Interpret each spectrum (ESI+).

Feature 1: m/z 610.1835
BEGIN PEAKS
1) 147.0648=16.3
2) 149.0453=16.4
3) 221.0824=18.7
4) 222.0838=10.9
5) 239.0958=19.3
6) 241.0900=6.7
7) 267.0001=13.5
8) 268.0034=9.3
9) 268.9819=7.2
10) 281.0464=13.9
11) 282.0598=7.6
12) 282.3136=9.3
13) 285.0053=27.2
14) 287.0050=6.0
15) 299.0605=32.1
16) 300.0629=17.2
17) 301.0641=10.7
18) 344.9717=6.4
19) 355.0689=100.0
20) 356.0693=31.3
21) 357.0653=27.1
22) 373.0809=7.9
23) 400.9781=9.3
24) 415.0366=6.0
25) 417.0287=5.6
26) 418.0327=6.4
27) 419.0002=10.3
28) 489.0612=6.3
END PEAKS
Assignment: Likely siloxane background ion. This scan alone may not settle the call. (p = 0.93). RT 11.2 min.

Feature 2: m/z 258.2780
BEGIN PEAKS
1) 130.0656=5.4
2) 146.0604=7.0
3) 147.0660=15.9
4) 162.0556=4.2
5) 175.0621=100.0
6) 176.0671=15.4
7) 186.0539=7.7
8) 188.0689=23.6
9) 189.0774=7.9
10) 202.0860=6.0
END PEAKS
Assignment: Best ion formula, uncertain: C16H36NO+. Some main peaks are unassigned, so the spectrum may be mixed. RT 10.6 min.

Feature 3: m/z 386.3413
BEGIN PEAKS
1) 62.0459=8.7
2) 93.0538=6.9
3) 103.0539=7.1 C8H7+
4) 106.0656=16.1 C7H8N+
5) 118.9698=6.6
6) 120.0446=100.0 C7H6NO+
7) 120.0826=11.2
8) 121.0497=12.5
9) 123.0442=6.7
10) 127.0760=6.0
11) 130.0672=15.8
12) 132.0798=6.8 C9H10N+
13) 134.0992=8.6
14) 137.0201=7.4
15) 146.0627=8.5
16) 148.0781=6.2
17) 156.0815=6.8
18) 158.1021=10.7
19) 186.1303=6.4
20) 190.1686=5.8
21) 240.2613=6.0
22) 247.0881=5.9
23) 255.1365=6.9
24) 268.2041=6.1
25) 332.3286=5.9 C23H42N+ loss of C3H2O
26) 367.0993=6.4
27) 368.3335=25.7
28) 386.3373=12.5 C26H44NO+ (precursor)
END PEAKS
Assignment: Best ion formula, uncertain: C26H44NO+. This scan alone may not settle the call. (p = 0.86). RT 10.8 min.
Possible structures for C26H43NO [M+H]+ (probability): 18-(1H-indol-3-yl)octadecan-1-ol, OCCCCCCCCCCCCCCCCCCc1c[nH]c2ccccc12, p=0.05; 4-nonadecoxybenzonitrile, CCCCCCCCCCCCCCCCCCCOc1ccc(C#N)cc1 (in silico), p=0.03; something else, p=0.92

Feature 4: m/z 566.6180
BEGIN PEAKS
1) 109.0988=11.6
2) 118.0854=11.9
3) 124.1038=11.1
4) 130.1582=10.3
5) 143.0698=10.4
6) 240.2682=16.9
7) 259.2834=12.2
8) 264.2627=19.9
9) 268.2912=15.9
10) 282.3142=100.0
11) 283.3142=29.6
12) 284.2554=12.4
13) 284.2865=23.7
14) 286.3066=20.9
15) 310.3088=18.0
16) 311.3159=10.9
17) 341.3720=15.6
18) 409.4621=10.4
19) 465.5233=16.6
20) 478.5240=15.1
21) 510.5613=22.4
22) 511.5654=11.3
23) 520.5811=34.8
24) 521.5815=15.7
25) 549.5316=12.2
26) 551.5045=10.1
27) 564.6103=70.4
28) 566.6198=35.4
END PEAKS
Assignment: Best ion formula, uncertain: C38H80NO+. This scan alone may not settle the call. RT 11.1 min.

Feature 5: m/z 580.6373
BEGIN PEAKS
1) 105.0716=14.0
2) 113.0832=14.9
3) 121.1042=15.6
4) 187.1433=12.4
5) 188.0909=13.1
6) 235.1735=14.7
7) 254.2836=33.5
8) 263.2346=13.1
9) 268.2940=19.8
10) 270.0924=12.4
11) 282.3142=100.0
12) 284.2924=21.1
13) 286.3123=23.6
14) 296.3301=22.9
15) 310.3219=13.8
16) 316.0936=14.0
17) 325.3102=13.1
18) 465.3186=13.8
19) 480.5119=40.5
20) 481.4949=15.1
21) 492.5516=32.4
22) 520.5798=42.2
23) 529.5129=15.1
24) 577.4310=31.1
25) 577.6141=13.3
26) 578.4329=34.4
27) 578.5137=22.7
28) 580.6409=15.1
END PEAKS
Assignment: Best ion formula, uncertain: C39H82NO+. This scan alone may not settle the call. RT 10.8 min.

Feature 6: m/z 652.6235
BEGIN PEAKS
1) 118.0843=7.2
2) 119.0844=6.5 C9H11+
3) 132.0991=6.0
4) 140.1131=6.2
5) 149.1294=10.4
6) 165.1140=6.3
7) 211.2030=12.6
8) 225.0741=6.6
9) 250.2504=6.2 C17H32N+
10) 252.2662=44.5 C17H34N+
11) 254.2791=6.2
12) 261.2141=8.7
13) 264.2672=100.0 C18H34N+
14) 265.2700=29.8
15) 267.0261=6.3
16) 267.1625=6.0
17) 282.2762=18.7 C18H36NO+
18) 286.3071=8.6
19) 290.2493=5.8
20) 293.1454=6.1
21) 337.2581=6.2
22) 370.3663=10.1 C23H48NO2+
23) 371.2578=5.9
24) 383.3747=5.9
25) 538.5962=7.8
26) 604.6052=7.9
27) 616.6082=11.2
28) 650.7008=6.0
END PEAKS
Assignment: A weak lead: Cer 41:1;O3, C41H81NO4, [M+H]+. This scan alone may not settle the call. (p = 0.69). RT 10.9 min.

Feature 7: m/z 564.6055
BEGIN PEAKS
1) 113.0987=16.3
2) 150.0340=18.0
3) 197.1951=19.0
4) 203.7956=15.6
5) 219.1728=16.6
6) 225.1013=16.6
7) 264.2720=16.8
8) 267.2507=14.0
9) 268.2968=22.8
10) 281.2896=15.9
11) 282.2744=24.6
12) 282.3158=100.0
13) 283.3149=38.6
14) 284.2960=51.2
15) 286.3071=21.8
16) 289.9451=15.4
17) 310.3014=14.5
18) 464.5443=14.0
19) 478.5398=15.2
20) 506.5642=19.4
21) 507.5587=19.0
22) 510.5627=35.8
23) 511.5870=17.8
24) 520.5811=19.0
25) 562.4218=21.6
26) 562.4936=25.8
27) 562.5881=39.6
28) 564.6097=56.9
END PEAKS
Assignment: Best ion formula, uncertain: C38H78NO+. RT 11.2 min.

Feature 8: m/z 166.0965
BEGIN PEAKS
1) 93.0593=5.2
2) 96.0680=7.0
3) 103.0550=5.2
4) 105.0703=5.2
5) 107.0605=18.5 C6H7N2+ loss of C2H5NO
6) 108.0425=4.9
7) 109.0802=7.2
8) 109.8768=4.5
9) 110.0790=5.7
10) 111.0886=6.0
11) 115.0582=5.7
12) 120.0764=4.7
13) 122.0990=4.1
14) 123.0884=6.6
15) 124.0866=100.0 C6H10N3+ loss of C2H2O
16) 124.1105=6.5
17) 125.0893=19.7
18) 135.0928=5.0
19) 149.0833=7.6
20) 150.1020=5.5
END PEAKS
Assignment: C8H12N3O+; most likely C8H11N3O as [M+H]+. No structure assigned. This scan alone may not settle the call. (p = 0.92). RT 11.2 min.

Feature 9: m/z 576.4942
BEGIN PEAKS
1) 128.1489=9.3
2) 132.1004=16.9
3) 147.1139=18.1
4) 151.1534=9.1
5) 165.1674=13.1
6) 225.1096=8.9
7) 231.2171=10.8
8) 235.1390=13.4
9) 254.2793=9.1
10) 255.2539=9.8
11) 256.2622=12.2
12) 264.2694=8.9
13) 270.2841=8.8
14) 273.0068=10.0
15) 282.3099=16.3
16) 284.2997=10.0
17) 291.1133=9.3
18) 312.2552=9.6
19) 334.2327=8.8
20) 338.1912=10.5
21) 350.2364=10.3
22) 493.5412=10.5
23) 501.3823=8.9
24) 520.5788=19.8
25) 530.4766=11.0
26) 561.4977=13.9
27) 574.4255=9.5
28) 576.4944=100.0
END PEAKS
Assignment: The ion is C34H67NNaO4+. Another ion of the same compound would help confirm this. RT 11.0 min.

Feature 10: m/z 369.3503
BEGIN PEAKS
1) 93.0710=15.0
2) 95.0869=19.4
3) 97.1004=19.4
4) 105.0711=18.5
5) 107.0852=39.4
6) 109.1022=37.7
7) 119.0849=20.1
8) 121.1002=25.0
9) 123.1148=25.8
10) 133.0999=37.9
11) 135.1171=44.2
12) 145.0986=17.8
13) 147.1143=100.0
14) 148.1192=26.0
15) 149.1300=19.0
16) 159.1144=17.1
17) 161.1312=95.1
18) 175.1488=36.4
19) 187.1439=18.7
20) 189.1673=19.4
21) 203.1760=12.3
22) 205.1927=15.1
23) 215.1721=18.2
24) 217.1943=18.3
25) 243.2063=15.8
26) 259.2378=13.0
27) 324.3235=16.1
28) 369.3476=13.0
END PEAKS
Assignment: The ion is C27H45+. RT 11.0 min.

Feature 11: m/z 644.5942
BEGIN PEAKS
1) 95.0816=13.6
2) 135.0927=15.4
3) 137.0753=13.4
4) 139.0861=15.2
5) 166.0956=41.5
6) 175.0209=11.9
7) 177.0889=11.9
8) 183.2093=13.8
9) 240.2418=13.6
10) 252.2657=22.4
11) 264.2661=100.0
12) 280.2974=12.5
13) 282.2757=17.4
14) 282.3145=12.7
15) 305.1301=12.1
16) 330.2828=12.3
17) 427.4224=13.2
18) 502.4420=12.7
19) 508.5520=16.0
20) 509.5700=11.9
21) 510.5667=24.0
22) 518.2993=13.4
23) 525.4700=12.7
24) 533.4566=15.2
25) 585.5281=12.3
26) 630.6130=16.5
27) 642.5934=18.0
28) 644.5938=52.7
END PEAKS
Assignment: Best ion formula, uncertain: C40H79NNaO3+. Another ion of the same compound would help confirm this. RT 10.7 min.

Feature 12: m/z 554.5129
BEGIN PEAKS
1) 226.2595=4.1
2) 248.2385=4.1
3) 252.2661=26.7 C17H34N+
4) 254.2820=17.5 C17H36N+
5) 255.2849=4.4
6) 264.2667=100.0 C18H34N+
7) 265.2688=29.0
8) 267.1234=4.1
9) 270.2767=17.2 C17H36NO+
10) 272.2565=8.1 C16H34NO2+
11) 282.2787=14.5 C18H36NO+
12) 282.3156=10.9 C19H40N+
13) 283.2693=4.9
14) 283.3160=7.9
15) 296.3308=4.9 C20H42N+
16) 298.3030=5.9
17) 311.2911=18.6 C20H39O2+
18) 312.2950=10.1
19) 492.5426=4.9
20) 506.5607=8.1
21) 519.5029=4.9
22) 534.5587=6.3
23) 551.6352=20.6
24) 552.6264=8.0
END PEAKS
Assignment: Probably Cer 34:1;O3, C34H67NO4, as [M+H]+. (p = 0.75). RT 11.0 min.

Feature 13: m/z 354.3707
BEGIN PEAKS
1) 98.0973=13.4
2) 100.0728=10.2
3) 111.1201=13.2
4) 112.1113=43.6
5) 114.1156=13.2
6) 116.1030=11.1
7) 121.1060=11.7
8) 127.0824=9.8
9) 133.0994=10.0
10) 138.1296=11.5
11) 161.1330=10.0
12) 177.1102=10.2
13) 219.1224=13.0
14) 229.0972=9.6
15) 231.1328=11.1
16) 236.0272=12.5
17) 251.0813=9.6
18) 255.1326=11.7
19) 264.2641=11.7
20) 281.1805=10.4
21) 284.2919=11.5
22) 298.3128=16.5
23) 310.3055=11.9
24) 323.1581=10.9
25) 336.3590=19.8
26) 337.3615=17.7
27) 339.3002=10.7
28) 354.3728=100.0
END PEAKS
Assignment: Best ion formula, uncertain: C23H48NO+. RT 10.7 min.

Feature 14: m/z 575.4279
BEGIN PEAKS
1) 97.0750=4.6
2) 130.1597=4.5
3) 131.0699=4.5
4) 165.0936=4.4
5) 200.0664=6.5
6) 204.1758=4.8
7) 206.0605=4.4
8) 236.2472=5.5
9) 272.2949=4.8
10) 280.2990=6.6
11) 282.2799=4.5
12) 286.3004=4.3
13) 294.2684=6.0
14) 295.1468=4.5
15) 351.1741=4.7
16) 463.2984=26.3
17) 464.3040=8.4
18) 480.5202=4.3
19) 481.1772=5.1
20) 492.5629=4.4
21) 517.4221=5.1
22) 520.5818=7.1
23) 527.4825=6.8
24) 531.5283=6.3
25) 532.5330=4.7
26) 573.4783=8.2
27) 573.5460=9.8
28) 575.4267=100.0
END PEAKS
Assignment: Small ions: 130.1597 C8H20N+, 97.0750 C5H9N2+. RT 10.7 min.

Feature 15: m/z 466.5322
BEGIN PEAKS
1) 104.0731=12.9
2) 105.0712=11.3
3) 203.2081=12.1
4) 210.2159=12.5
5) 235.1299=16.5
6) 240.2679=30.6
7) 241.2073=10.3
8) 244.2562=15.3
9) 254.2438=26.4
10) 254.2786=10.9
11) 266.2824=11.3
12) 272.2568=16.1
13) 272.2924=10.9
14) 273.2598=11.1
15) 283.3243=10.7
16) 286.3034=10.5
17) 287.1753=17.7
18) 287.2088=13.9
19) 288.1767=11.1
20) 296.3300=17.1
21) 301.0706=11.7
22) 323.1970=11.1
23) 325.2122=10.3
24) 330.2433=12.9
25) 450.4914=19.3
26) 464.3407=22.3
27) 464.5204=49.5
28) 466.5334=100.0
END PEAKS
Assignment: The ion is C32H68N+. Some main peaks are unassigned, so the spectrum may be mixed. RT 11.0 min.

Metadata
Species: Homo sapiens
Mass spectrometer: maXis
Material: cystic fibrosis sputum
Treatment: culture in medium at set pH
Dose: pH 6.5
Clinical group: cystic fibrosis
Title: WinCF pH Experiment Dec 2015
MassIVE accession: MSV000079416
